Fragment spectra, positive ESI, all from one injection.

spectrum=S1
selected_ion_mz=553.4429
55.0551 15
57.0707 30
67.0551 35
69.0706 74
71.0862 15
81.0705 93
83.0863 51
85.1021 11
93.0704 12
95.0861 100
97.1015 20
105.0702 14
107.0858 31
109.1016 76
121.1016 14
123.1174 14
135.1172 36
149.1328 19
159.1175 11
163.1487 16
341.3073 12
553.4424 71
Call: Small ions: 163.1487 C12H19+, 159.1175 C12H15+, 149.1328 C11H17+, 135.1172 C10H15+, 123.1174 C9H15+, 121.1016 C9H13+, 109.1016 C8H13+, 107.0858 C8H11+, 105.0702 C8H9+, 97.1015 C7H13+, 95.0861 C7H11+, 93.0704 C7H9+, 85.1021 C6H13+, 83.0863 C6H11+, 81.0705 C6H9+, 71.0862 C5H11+, 69.0706 C5H9+, 67.0551 C5H7+, 57.0707 C4H9+, 55.0551 C4H7+. It comes off at 12.5 min. CE 30.

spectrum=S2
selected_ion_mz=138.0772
67.0299 15 C3H3N2+ (loss of C2H5N3)
69.0456 18 C3H5N2+ (loss of C2H3N3)
70.0408 51
72.0885 2
94.0406 100 C4H4N3+ (loss of CH4N2)
111.0066 6
121.0512 87 C5H5N4+ (loss of NH3)
122.8706 3
138.0776 22 C5H8N5+ precursor
Call: Likely formula C5H7N5 ([M+H]+, ion C5H8N5+). (p = 0.73) The spectrum may be mixed. It comes off at 12.5 min. CE 30.

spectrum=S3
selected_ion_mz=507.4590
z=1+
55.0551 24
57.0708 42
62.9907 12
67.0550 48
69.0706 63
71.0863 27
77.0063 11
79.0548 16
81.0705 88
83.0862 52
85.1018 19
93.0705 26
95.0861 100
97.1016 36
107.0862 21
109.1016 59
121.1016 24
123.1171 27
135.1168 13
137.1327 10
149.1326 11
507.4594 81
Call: Formula candidates: C33H63OS+ 0.42. Small ions: 149.1326 C11H17+, 137.1327 C10H17+, 135.1168 C10H15+, 123.1171 C9H15+, 121.1016 C9H13+, 109.1016 C8H13+, 107.0862 C8H11+, 97.1016 C7H13+, 95.0861 C7H11+, 93.0705 C7H9+, 85.1018 C6H13+, 83.0862 C6H11+, 81.0705 C6H9+, 79.0548 C6H7+, 71.0863 C5H11+, 69.0706 C5H9+, 67.0550 C5H7+, 57.0708 C4H9+, 55.0551 C4H7+. It comes off at 12.5 min. CE 30.

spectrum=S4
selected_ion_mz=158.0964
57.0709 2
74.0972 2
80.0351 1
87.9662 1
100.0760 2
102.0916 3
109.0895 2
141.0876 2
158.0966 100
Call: Best ion formula, uncertain: C11H12N+. A better scan would help confirm this. It comes off at 12.5 min. CE 30.

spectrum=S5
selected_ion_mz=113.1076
58.0660 100 C3H8N+ (loss of C3H5N)
67.0549 4
69.0707 13 C5H9+ (loss of CH4N2)
72.0815 17 C4H10N+ (loss of C2H3N)
73.0895 3
79.0551 25
85.0768 17 C4H9N2+ (loss of C2H4)
88.0831 3
96.0813 15 C6H10N+ (loss of NH3)
96.8593 2
97.0653 5
113.1078 80 C6H13N2+ precursor
Call: Likely formula C6H12N2 ([M+H]+, ion C6H13N2+). (p = 0.73). It comes off at 12.4 min. CE 30.

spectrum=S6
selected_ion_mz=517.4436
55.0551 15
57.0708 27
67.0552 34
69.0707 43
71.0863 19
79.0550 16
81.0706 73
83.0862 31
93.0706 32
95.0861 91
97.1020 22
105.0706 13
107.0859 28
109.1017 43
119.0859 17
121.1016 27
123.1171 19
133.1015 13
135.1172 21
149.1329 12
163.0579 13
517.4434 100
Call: Formula candidates: C34H61OS+ 0.51. The first would be C34H60OS as [M+H]+. Under C34H61OS+: fragments: 163.0579 C10H11S+, 149.1329 C11H17+, 135.1172 C10H15+, 133.1015 C10H13+, 123.1171 C9H15+, 121.1016 C9H13+, 119.0859 C9H11+, 109.1017 C8H13+, 107.0859 C8H11+, 105.0706 C8H9+, 97.1020 C7H13+, 95.0861 C7H11+, 93.0706 C7H9+, 83.0862 C6H11+, 81.0706 C6H9+, 79.0550 C6H7+, 71.0863 C5H11+, 69.0707 C5H9+, 67.0552 C5H7+, 57.0708 C4H9+, 55.0551 C4H7+. It comes off at 12.5 min. CE 30.

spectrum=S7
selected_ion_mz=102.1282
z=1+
58.0660 8 C3H8N+ (loss of C3H8)
59.0738 2
60.0453 1
72.0815 4 C4H10N+ (loss of C2H6)
74.0607 4
74.0972 21 C4H12N+ (loss of C2H4)
102.1282 100 C6H16N+ precursor
Call: Likely Triethylamine, CCN(CC)CC (C6H15N, [M+H]+). (p = 0.76). It comes off at 12.5 min. CE 30.
Possible structures for C6H15N [M+H]+ (probability): Triethylamine, CCN(CC)CC 76% | none of these 24%

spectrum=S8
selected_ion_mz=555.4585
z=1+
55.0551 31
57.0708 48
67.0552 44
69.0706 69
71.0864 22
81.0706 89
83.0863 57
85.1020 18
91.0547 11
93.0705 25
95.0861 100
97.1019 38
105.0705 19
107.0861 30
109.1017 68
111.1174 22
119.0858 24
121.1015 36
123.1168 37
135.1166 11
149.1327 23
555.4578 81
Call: Small ions: 149.1327 C11H17+, 123.1168 C9H15+, 121.1015 C9H13+, 119.0858 C9H11+, 111.1174 C8H15+, 109.1017 C8H13+, 107.0861 C8H11+, 105.0705 C8H9+, 97.1019 C7H13+, 95.0861 C7H11+, 93.0705 C7H9+, 91.0547 C7H7+, 85.1020 C6H13+, 83.0863 C6H11+, 81.0706 C6H9+, 71.0864 C5H11+, 69.0706 C5H9+, 67.0552 C5H7+, 55.0551 C4H7+. It comes off at 12.5 min. CE 30.

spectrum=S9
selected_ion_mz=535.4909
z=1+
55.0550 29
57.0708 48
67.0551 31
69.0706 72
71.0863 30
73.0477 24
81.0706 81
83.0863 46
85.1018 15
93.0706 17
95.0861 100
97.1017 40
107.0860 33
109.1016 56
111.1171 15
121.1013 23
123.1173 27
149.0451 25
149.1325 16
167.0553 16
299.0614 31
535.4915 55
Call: Small ions: 149.1325 C11H17+, 149.0451 C5H9O5+, 123.1173 C9H15+, 121.1013 C9H13+, 111.1171 C8H15+, 109.1016 C8H13+, 107.0860 C8H11+, 97.1017 C7H13+, 95.0861 C7H11+, 93.0706 C7H9+, 85.1018 C6H13+, 83.0863 C6H11+, 81.0706 C6H9+, 71.0863 C5H11+, 69.0706 C5H9+, 67.0551 C5H7+, 57.0708 C4H9+, 55.0550 C4H7+. It comes off at 12.4 min. CE 30.

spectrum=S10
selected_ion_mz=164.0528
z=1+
82.0657 4 C5H8N+ (loss of C4H2S)
84.0949 1
130.0652 3 C9H8N+ (loss of H2S)
132.0803 2 C9H10N+ (loss of S)
136.0217 4 C7H6NS+ (loss of C2H4)
138.9505 2
140.1724 2
148.0775 2
149.0294 12 C8H7NS+•
164.0529 100 C9H10NS+ precursor
Call: Likely formula C9H9NS ([M+H]+, ion C9H10NS+). (p = 0.85). It comes off at 12.5 min. CE 30.
Possible structures for C9H9NS [M+H]+ (probability): 2-ethyl-1,3-benzothiazole, CCc1nc2ccccc2s1 21% | none of these 79%

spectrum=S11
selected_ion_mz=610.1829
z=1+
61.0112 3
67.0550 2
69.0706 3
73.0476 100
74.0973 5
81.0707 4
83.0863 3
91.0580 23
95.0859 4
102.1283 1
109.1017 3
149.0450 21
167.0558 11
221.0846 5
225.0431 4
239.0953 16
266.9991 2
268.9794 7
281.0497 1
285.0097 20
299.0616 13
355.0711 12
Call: Likely siloxane background ion. (p = 0.95). It comes off at 12.5 min. CE 30.

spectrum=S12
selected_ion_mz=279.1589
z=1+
57.0708 10 C4H9+
121.0284 2
149.0235 100 C8H5O3+ (loss of C8H18O)
150.0270 2
164.9673 2
261.0858 1
Call: Tentatively Dibutyl phthalate, CCCCOC(=O)c1ccccc1C(=O)OCCCC or a related isomer (C16H22O4, [M+H]+). (p = 0.68). It comes off at 12.5 min. CE 30.
Possible structures for C16H22O4 [M+H]+ (probability): Dibutyl phthalate, CCCCOC(=O)c1ccccc1C(=O)OCCCC 68% | Diisobutyl phthalate, CC(C)COC(=O)c1ccccc1C(=O)OCC(C)C 9% | none of these 23%

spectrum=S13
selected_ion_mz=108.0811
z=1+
55.9115 2
73.0647 2
73.0718 2
93.0579 12 C6H7N+•
108.0812 100 C7H10N+ precursor
Call: Best ion formula, uncertain: C7H10N+. (p = 0.52). It comes off at 12.5 min. CE 30.
Possible structures for C7H9N [M+H]+ (probability): N-Methylaniline, CNc1ccccc1 30% | none of these 70%

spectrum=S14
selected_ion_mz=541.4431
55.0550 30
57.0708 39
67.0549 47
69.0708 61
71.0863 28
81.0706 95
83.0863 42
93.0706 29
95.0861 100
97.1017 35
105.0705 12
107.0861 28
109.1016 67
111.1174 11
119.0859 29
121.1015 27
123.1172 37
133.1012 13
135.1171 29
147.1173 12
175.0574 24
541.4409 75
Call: Small ions: 147.1173 C11H15+, 135.1171 C10H15+, 133.1012 C10H13+, 123.1172 C9H15+, 121.1015 C9H13+, 119.0859 C9H11+, 111.1174 C8H15+, 109.1016 C8H13+, 107.0861 C8H11+, 105.0705 C8H9+, 97.1017 C7H13+, 95.0861 C7H11+, 93.0706 C7H9+, 83.0863 C6H11+, 81.0706 C6H9+, 71.0863 C5H11+, 69.0708 C5H9+, 67.0549 C5H7+, 57.0708 C4H9+, 55.0550 C4H7+. It comes off at 12.5 min. CE 30.

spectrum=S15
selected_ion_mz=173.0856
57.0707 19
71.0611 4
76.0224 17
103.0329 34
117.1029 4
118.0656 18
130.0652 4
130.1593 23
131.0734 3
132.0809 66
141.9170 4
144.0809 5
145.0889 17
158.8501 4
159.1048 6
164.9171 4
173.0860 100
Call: Best ion formula, uncertain: C6H13N4S+. The spectrum may be mixed. It comes off at 12.5 min. CE 30.

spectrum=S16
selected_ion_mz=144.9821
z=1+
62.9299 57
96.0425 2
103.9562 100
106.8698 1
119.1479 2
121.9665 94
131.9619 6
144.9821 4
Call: Likely inorganic or metal-containing ion. (p = 0.80). It comes off at 12.4 min. CE 30.

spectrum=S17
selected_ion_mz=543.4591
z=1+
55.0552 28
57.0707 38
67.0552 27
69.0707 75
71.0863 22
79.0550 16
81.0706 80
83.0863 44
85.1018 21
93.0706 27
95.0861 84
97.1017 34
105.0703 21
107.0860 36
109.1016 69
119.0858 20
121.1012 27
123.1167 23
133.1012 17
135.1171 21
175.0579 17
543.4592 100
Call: Small ions: 135.1171 C10H15+, 133.1012 C10H13+, 123.1167 C9H15+, 121.1012 C9H13+, 119.0858 C9H11+, 109.1016 C8H13+, 107.0860 C8H11+, 105.0703 C8H9+, 97.1017 C7H13+, 95.0861 C7H11+, 93.0706 C7H9+, 85.1018 C6H13+, 83.0863 C6H11+, 81.0706 C6H9+, 79.0550 C6H7+, 71.0863 C5H11+, 69.0707 C5H9+, 67.0552 C5H7+, 57.0707 C4H9+. It comes off at 12.5 min. CE 30.

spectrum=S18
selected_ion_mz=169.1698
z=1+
52.9151 21
57.0706 36 C4H9+ (loss of C6H12N2)
62.9829 16
86.0972 100 C5H12N+ (loss of C5H9N)
135.9785 22
164.9155 29
164.9698 35
169.1700 49 C10H21N2+ precursor
Call: Likely formula C10H20N2 ([M+H]+, ion C10H21N2+). A better scan would help confirm this. (p = 0.77). It comes off at 12.5 min. CE 30.

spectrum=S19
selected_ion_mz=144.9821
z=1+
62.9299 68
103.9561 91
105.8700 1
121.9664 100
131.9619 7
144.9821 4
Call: Likely inorganic or metal-containing ion. (p = 0.80). It comes off at 12.5 min. CE 30.

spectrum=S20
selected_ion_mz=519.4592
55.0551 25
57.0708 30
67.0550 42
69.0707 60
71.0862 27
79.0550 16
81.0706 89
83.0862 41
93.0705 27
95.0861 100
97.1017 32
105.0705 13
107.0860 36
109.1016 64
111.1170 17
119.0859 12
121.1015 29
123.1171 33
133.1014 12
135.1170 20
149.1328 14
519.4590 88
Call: Formula candidates: C34H63OS+ 0.53. Under C34H63OS+: fragment formulas: 149.1328 C11H17+, 135.1170 C10H15+, 133.1014 C10H13+, 123.1171 C9H15+, 121.1015 C9H13+, 119.0859 C9H11+, 111.1170 C8H15+, 109.1016 C8H13+, 107.0860 C8H11+, 105.0705 C8H9+, 97.1017 C7H13+, 95.0861 C7H11+, 93.0705 C7H9+, 83.0862 C6H11+, 81.0706 C6H9+, 79.0550 C6H7+, 71.0862 C5H11+, 69.0707 C5H9+, 67.0550 C5H7+, 57.0708 C4H9+, 55.0551 C4H7+. It comes off at 12.5 min. CE 30.

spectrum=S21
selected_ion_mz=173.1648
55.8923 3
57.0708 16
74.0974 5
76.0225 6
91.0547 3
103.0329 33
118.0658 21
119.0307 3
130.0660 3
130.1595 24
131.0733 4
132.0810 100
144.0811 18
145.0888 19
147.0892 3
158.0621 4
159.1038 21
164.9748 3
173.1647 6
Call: Best ion formula, uncertain: C9H21N2O+. The call may need more than this one scan. Much of the strong signal is not assigned to this ion. The spectrum may be mixed. It comes off at 12.5 min. CE 30.

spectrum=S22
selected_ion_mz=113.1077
57.0454 3
58.0660 100 C3H8N+ (loss of C3H5N)
69.0707 15 C5H9+ (loss of CH4N2)
72.0815 12 C4H10N+ (loss of C2H3N)
79.0549 28
85.0768 16 C4H9N2+ (loss of C2H4)
96.0813 18 C6H10N+ (loss of NH3)
97.0650 4
113.1078 71 C6H13N2+ precursor
Call: Likely formula C6H12N2 ([M+H]+, ion C6H13N2+). (p = 0.73). It comes off at 12.5 min. CE 30.

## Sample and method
Source: Homo sapiens
Mass spectrometer: Thermo Q Exactive Orbitrap
Method: positive mode, reversed phase
Material: cultured cells
Time: 24 h
Strain: T24 bladder cancer cell line
Treatment: normoxia (control)
This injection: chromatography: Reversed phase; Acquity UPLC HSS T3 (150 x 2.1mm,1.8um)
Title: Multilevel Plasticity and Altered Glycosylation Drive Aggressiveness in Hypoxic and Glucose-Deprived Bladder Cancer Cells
